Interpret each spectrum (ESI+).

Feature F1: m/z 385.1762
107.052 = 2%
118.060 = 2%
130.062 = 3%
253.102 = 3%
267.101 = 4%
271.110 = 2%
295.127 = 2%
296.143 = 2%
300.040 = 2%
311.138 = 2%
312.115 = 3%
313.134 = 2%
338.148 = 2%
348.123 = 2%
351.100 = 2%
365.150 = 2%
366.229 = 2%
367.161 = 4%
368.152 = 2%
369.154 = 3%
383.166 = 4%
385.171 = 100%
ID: Best ion formula, uncertain: C21H25N2O5+. Retention time: 545 s.

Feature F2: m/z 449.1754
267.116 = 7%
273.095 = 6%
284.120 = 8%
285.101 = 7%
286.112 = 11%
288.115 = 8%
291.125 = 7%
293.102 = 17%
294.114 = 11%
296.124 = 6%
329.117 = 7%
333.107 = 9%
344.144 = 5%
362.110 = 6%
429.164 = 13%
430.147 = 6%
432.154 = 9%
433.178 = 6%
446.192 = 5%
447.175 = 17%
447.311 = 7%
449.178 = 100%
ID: Precursor loses HF to 429.164. Retention time: 547 s.

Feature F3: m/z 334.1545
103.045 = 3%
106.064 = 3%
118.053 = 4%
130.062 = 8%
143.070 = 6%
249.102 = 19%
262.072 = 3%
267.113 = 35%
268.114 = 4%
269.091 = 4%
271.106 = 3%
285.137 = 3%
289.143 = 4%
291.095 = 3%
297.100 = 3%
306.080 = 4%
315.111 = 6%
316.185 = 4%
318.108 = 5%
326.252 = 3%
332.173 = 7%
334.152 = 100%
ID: Candidate ion formulas, none certain: C20H20N3O2+ (64% of fragment height). Retention time: 553 s.

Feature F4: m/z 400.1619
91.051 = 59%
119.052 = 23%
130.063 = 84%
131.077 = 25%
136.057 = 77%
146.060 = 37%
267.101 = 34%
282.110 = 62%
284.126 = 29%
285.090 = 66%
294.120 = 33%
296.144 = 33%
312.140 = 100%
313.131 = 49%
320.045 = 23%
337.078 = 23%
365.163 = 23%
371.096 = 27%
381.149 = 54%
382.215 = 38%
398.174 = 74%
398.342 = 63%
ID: Unassigned. Retention time: 553 s.

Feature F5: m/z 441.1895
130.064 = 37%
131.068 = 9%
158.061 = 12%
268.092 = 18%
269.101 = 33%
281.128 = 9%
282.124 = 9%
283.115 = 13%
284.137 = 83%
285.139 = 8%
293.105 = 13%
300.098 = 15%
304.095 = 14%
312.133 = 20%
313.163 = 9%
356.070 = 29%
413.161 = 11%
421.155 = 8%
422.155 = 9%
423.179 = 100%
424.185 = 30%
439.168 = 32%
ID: Precursor loses H2O to 423.179. Candidate ion formulas, none certain: C24H24F3N4O+ (91% of fragment height). Retention time: 562 s.

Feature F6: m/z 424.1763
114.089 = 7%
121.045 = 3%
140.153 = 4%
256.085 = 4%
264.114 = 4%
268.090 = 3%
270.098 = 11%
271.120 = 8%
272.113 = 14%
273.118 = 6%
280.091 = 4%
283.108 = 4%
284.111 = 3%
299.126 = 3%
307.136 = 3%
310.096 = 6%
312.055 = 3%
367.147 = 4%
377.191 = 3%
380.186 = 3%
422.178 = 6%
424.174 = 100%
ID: Precursor loses CO2 to 380.186. Retention time: 565 s.

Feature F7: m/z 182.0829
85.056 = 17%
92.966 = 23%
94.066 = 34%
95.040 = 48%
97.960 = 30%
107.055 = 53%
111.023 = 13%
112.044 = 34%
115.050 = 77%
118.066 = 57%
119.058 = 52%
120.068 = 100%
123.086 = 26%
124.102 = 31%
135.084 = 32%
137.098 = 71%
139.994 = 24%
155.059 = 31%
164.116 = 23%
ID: Precursor loses CH2O2 + H2O to 118.066. By mass alone: 94.066 C6H8N+. Retention time: 569 s.

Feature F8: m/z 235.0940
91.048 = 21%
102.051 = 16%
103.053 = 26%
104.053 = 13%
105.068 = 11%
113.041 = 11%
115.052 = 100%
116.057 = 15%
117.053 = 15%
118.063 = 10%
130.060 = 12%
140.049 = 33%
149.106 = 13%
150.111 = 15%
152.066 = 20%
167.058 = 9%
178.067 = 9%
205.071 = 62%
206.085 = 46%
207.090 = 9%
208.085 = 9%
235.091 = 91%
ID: Precursor loses C5H8O4 to 103.053. By mass alone: 117.053 C5H9O3+. Retention time: 570 s.

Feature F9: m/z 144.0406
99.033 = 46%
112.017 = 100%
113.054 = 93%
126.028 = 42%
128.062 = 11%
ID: Best ion formula, uncertain: C4H6N3O3+. Much of the strong signal is not assigned to this ion. Retention time: 575 s.

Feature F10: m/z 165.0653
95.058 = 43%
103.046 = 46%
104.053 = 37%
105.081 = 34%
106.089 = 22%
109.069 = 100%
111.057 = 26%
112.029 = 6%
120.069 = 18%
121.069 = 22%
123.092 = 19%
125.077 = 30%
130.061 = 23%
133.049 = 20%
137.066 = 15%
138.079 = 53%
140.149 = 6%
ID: By mass alone: 111.057 C5H7N2O+. Retention time: 579 s.

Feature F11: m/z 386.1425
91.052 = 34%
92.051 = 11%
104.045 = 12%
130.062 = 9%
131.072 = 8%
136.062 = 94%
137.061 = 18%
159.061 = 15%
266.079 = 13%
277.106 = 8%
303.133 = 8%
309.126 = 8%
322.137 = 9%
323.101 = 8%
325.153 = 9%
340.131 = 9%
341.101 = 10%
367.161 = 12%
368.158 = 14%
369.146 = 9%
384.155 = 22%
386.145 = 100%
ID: C18H20N5O5+; most likely C18H19N5O5 as [M+H]+. No structure assigned. This scan alone may not settle the call. Confidence 0.79. Retention time: 582 s.
Assigned peaks: 386.145 precursor; 303.133 C16H19N2O4+ (C2HN3O lost); 137.061 C8H9O2+; 136.062 C5H6N5+; 92.051 C6H6N+; 91.052 C2H7N2O2+
Possible structures for C18H19N5O5 [M+H]+ (probability): Cc1ccc(C(=O)OCC2OC(n3cnc4c(N)ncnc43)C(O)C2O)cc1 (9%); Nc1ncnc2c1ncn2C1OC(COC(=O)Cc2ccccc2)C(O)C1O (7%); other (84%)

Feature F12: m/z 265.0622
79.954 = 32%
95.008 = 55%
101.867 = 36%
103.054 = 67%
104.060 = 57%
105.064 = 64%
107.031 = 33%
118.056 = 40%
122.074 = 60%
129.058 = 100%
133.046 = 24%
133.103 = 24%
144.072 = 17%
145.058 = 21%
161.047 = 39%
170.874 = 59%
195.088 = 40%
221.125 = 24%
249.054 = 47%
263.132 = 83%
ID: By mass alone: 145.058 C5H9N2O3+, 105.064 C3H9N2O2+. Retention time: 592 s.

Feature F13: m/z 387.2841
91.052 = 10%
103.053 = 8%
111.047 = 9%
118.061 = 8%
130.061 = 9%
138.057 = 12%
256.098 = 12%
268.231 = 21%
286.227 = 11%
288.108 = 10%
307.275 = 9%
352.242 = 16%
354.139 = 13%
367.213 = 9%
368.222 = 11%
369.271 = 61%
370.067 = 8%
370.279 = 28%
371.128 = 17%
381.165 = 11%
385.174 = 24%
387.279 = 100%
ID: Precursor loses H2O to 369.271, H2O + NH3 to 352.242. Retention time: 602 s.

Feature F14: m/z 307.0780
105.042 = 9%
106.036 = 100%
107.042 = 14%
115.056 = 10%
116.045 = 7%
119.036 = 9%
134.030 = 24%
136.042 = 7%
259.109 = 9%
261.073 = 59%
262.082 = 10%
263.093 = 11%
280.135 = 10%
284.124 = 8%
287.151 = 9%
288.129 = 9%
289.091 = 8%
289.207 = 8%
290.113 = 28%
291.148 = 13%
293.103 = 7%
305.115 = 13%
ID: Precursor loses CH2O2 to 261.073. Candidate ion formulas, none certain: C11H19N2O4S2+ (49% of fragment height). Retention time: 612 s.

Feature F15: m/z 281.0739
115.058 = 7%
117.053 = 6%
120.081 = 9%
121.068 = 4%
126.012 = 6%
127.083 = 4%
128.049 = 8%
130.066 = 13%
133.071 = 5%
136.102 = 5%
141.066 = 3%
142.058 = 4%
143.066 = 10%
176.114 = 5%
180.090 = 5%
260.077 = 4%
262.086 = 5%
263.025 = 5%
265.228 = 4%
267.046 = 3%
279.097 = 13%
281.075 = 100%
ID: By mass alone: 128.049 C9H6N+, 117.053 C5H9O3+. Retention time: 613 s.

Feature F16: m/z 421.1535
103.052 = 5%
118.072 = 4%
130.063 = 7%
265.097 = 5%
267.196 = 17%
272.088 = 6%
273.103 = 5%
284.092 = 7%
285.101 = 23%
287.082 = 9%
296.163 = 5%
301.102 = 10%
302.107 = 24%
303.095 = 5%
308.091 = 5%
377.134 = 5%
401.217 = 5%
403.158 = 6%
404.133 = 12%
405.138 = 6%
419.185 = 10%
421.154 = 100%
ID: No annotation. Retention time: 616 s.

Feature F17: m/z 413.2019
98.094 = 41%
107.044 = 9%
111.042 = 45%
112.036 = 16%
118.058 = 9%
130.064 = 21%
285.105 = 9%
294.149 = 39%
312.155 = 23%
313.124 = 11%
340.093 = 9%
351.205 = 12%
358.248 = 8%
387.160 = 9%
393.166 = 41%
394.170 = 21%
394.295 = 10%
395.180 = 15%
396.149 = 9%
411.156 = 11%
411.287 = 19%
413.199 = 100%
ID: By mass alone: 98.094 C6H12N+. Retention time: 617 s.

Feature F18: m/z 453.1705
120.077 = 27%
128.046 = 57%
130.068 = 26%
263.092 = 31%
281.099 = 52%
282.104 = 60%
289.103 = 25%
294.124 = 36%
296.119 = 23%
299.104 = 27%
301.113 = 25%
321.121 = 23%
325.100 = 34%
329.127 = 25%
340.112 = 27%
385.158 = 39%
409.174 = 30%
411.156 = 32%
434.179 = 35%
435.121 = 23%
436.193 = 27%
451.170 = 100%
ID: Precursor loses C2H2O to 411.156. Retention time: 634 s.

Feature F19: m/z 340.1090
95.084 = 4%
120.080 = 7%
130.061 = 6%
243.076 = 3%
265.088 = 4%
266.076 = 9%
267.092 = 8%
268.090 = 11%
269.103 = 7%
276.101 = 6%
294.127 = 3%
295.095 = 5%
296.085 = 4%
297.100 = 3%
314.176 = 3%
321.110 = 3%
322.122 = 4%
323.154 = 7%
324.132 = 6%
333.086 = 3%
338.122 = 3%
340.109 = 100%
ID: Precursor loses HNCO to 297.100. Retention time: 637 s.

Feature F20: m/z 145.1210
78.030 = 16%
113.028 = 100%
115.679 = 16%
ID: Best ion formula, uncertain: C8H17O2+. This scan alone may not settle the call. Much of the strong signal is not assigned to this ion. Retention time: 646 s.

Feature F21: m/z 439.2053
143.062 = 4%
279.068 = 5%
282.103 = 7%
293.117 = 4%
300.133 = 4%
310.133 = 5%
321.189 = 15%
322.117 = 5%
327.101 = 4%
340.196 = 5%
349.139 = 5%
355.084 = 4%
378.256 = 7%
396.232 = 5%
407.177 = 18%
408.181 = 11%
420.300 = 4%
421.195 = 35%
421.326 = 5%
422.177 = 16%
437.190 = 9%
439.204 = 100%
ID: Precursor loses NH3 to 422.177, H2O to 421.195, CH4O to 407.177. Retention time: 649 s.

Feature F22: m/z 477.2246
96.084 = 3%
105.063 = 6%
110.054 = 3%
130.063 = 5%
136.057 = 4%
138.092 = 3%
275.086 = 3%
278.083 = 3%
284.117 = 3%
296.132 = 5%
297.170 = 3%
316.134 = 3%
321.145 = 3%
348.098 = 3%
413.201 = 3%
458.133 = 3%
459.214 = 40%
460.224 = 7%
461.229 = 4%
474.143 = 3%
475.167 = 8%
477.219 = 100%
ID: Precursor loses H2O to 459.214. Retention time: 650 s.

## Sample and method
Source: Bacteria (unidentified marine isolate)
MS platform: micrOTOF-Q II
Preparation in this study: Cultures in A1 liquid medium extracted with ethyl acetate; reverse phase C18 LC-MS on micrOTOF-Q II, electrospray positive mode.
Run details: method: C18 reverse phase, ESI positive, micrOTOF-Q II; material: bacterial culture extract; insecticidal activity class: C; medium: A1 liquid medium; extract: ethyl acetate
Project: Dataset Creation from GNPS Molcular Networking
